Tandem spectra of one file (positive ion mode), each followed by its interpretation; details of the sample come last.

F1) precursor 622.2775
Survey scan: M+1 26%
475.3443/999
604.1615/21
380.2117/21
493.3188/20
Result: Candidate ion formulas, none certain: C33H45KNO8+, score 0.15. Eluted at 69.0 min. Energy setting: 35.

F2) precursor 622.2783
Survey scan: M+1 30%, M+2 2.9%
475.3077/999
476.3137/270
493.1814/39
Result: Candidate ion formulas, none certain: C30H44N3O9S+, score 0.12. Eluted at 69.1 min. Energy setting: 35.

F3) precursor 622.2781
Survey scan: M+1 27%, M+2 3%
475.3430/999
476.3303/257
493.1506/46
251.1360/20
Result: Candidate ion formulas, none certain: C33H45KNO8+, score 0.22. Eluted at 69.1 min. Energy setting: 35.

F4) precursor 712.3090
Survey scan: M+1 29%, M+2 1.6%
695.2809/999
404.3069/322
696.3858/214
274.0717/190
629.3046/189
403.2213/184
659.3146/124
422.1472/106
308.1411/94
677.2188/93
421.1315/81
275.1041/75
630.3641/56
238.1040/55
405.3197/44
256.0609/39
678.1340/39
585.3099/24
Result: Mass differences fit NH3 to 695.2809. Eluted at 69.5 min. Energy setting: 35.

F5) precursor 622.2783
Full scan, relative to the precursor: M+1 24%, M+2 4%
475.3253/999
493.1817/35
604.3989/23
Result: Candidate ion formulas, none certain: C39H41FNO3S+, score 0.14; C36H42F2NO4S+, score 0.11. Eluted at 69.5 min. Energy setting: 35.

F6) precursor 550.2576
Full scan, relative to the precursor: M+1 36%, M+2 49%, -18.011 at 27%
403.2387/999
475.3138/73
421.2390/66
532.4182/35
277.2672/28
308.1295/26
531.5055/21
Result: Candidate ion formulas, none certain: C27H40N3O7S+, score 0.12. Eluted at 69.5 min. Energy setting: 35.

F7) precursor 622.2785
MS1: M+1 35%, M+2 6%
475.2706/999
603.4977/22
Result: Candidate ion formulas, none certain: C30H44N3O9S+, score 0.13. Eluted at 69.5 min. Energy setting: 35.

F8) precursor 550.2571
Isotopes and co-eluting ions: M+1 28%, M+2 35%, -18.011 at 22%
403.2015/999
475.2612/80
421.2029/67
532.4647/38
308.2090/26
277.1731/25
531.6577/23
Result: Candidate ion formulas, none certain: C27H40N3O7S+, score 0.11. Eluted at 69.6 min. Energy setting: 35.

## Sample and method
Listed for the study as a whole: Petroselinum crispum, blank sample
MS platform: LTQ-FT (Thermo Fisher Scientific)
Run details: cultivar: Paramount; treatment: cultivation shelf grown; tissue: root
Data set: LC-MS analysis of parsley
Accession: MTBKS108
